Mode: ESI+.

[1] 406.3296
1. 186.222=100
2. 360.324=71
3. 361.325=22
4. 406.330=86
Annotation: Ion formula probably C25H44NO3+. Confidence 0.65. Eluted at 309 s.
Peak formulas, by exact mass: 186.222 = C12H28N+; 360.324 = C24H42NO+ loss of CH2O2; 406.330 = precursor
Chance of each structure for C25H43NO3 [M+H]+: 2-(hexadecylamino)-3-(4-hydroxyphenyl)propanoic acid, CCCCCCCCCCCCCCCCNC(Cc1ccc(O)cc1)C(=O)O: 11%; not listed: 89%

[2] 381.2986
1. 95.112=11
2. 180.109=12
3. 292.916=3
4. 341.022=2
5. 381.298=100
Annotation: The ion is C21H42NaO4+. Another ion of the same compound would help confirm this. Eluted at 318 s.

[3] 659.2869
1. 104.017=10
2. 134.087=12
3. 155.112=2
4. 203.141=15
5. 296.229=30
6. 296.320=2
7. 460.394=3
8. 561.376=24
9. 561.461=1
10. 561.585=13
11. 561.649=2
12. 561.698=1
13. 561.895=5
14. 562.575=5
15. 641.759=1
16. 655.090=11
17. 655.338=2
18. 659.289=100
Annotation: Ion formula probably C33H50NaO8P2+. Another ion of the same compound would help confirm this. Eluted at 298 s.

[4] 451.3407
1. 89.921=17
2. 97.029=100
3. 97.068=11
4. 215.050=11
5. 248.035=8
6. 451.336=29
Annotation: Tentative formulas, best first: C27H47O5+ (score 0.46, explains 57%). Fragments with one fitting formula: 97.029 C5H5O2+. Eluted at 341 s.

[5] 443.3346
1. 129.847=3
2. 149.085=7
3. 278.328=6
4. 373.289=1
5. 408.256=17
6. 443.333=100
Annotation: Ion formula probably C23H48NaO6+. A better scan would help confirm this. Eluted at 332 s.

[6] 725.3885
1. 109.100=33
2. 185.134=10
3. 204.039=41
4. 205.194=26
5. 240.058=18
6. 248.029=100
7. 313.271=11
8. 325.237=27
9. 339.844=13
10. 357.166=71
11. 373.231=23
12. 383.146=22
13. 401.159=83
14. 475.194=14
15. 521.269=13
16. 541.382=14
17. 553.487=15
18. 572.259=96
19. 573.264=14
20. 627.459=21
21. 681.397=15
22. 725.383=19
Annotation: Neutral losses: CO2 to 681.397. Eluted at 293 s.

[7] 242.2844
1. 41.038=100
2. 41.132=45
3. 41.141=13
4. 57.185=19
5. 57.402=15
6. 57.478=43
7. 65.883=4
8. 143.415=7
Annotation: The ion is C16H36N+. A better scan would help confirm this. Some main peaks are unassigned, so the spectrum may be mixed. Eluted at 301 s.

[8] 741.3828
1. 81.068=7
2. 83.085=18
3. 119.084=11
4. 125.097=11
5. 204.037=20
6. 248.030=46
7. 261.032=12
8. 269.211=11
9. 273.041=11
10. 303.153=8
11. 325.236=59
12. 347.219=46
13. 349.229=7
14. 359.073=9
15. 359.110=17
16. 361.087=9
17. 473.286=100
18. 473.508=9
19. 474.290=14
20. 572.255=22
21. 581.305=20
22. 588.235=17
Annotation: Fragments with one fitting formula: 125.097 C8H13O+, 83.085 C6H11+. Eluted at 292 s.

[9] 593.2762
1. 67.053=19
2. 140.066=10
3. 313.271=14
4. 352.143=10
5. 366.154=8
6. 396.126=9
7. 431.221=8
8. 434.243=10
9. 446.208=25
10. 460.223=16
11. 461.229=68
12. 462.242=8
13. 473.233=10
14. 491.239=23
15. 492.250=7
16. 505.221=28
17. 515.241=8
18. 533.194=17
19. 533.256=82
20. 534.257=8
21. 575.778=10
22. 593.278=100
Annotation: Ion formula probably C35H37N4O5+. Likely class: Tetrapyrroles and derivatives. Confidence 0.55. Eluted at 295 s.
Peak formulas, by exact mass: 67.053 = C5H7+; 352.143 = C23H18N3O+; 434.243 = C26H32N3O3+; 461.229 = C29H33O5+; 462.242 = C32H32NO2+; 491.239 = C28H33N3O5+•; 505.221 = C31H29N4O3+ loss of C4H8O2; 515.241 = C33H31N4O2+ loss of C2H6O3; 533.194 = C32H27N3O5+•; 533.256 = C33H33N4O3+ loss of C2H4O2; 593.278 = precursor

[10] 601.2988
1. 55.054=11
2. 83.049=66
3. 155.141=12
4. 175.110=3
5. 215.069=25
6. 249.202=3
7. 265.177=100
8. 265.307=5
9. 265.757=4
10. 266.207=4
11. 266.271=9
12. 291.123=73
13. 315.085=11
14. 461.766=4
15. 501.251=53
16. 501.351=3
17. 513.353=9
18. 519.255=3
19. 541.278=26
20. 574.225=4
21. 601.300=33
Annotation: Ion C31H46NaO10+, likely [M+Na]+ of C31H46O10; structure open. Confidence 0.88. Eluted at 308 s.
Peak formulas, by exact mass: 55.054 = C4H7+; 83.049 = C5H7O+; 265.177 = C14H26NaO3+; 291.123 = C16H19O5+; 601.300 = precursor
Chance of each structure for C31H46O10 [M+Na]+: CC=C(C)C(=O)OC(c1cc(OC)c2c(c1)OCO2)C(C)OC(=O)C(C)(O)C(C)OC(=O)CCCCCCCCC (in silico): 22%; not listed: 78%

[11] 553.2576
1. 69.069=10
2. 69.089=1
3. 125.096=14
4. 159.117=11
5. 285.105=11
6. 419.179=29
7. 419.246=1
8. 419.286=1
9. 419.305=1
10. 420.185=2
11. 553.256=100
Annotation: Ion C33H38NaO6+, likely [M+Na]+ of C33H38O6; structure open. Another ion of the same compound would help confirm this. Confidence 0.71. Eluted at 289 s.
Peak formulas, by exact mass: 69.069 = C5H9+; 125.096 = C8H13O+; 159.117 = C12H15+; 553.256 = precursor

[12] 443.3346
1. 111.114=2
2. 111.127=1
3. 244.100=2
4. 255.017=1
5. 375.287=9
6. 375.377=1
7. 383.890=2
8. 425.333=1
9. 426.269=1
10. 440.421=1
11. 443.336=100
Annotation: Ion formula probably C23H48NaO6+. A better scan would help confirm this. Eluted at 306 s.

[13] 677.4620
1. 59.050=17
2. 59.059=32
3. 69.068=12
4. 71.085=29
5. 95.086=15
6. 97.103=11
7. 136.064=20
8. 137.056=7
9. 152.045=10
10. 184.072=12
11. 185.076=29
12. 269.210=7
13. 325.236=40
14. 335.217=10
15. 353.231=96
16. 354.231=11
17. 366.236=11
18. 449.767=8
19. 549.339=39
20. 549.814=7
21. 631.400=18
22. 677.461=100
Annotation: Fragments with one fitting formula: 95.086 C7H11+, 71.085 C5H11+. Eluted at 312 s.

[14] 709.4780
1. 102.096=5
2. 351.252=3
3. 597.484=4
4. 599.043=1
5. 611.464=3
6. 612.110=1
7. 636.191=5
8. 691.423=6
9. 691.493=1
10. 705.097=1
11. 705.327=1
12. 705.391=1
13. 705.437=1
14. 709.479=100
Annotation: The ion is C38H71NaO8P+. A better scan would help confirm this. Eluted at 326 s.

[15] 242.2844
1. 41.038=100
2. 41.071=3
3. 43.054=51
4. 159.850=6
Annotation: The ion is C16H36N+. Likely class: Organonitrogen compounds. Confidence 1.00. Eluted at 349 s.
Peak formulas, by exact mass: 41.038 = C3H5+; 43.054 = C3H7+

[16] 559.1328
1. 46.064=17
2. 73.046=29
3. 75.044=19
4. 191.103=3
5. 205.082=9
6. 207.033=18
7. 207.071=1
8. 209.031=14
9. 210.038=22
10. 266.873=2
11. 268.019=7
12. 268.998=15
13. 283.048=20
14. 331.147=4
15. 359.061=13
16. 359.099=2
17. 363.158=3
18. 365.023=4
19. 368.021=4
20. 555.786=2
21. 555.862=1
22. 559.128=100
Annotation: Fragments with one fitting formula: 75.044 C3H7O2+, 46.064 C2H8N+. Eluted at 316 s.

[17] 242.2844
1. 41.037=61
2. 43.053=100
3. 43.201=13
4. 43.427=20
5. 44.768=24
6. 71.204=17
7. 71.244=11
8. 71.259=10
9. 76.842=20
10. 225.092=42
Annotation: The ion is C16H36N+. Likely class: Organonitrogen compounds. Confidence 1.00. Eluted at 302 s.
Peak formulas, by exact mass: 41.037 = C3H5+; 43.053 = C3H7+

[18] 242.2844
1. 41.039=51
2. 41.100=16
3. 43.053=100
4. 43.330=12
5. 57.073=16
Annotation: The ion is C16H36N+. Likely class: Organonitrogen compounds. Confidence 1.00. Eluted at 297 s.
Peak formulas, by exact mass: 41.039 = C3H5+; 43.053 = C3H7+

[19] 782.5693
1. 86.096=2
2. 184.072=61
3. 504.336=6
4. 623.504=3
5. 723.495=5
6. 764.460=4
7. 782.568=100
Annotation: Ion C44H81NO8P+, likely [M+H]+ of C44H80NO8P; structure open. Likely class: Glycerophospholipids. Confidence 0.88. Eluted at 283 s.
Peak formulas, by exact mass: 184.072 = C5H15NO4P+; 723.495 = C41H72O8P+ loss of C3H9N; 782.568 = precursor

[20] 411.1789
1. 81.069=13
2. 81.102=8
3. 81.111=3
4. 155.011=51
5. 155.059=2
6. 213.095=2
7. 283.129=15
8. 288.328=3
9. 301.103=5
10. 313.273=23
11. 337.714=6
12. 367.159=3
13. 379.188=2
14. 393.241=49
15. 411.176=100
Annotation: Ion formula probably C22H28NaO6+. A better scan would help confirm this. Eluted at 281 s.

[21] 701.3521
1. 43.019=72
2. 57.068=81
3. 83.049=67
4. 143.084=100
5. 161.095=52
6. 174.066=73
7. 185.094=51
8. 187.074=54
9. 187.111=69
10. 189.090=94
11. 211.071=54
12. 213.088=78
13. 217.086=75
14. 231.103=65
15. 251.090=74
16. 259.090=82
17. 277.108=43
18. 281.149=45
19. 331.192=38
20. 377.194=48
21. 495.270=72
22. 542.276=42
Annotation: Ion formula probably C36H54NaO12+. A better scan would help confirm this. Confidence 0.85. Eluted at 289 s.
Peak formulas, by exact mass: 43.019 = C2H3O+; 83.049 = C5H7O+; 161.095 = C11H13O+; 187.111 = C13H15O+; 189.090 = C12H13O2+; 211.071 = C12H12NaO2+; 213.088 = C12H14NaO2+; 217.086 = C13H13O3+; 231.103 = C14H15O3+; 277.108 = C15H17O5+; 281.149 = C17H22NaO2+; 331.192 = C20H27O4+

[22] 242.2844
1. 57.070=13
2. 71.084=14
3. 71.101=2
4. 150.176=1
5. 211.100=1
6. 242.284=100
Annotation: The ion is C16H36N+. A better scan would help confirm this. Eluted at 334 s.

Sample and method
Species: Thapsia garganica
Preparation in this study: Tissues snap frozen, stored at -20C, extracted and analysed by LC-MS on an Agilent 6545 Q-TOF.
Dataset: Thapsia Chemical Defense
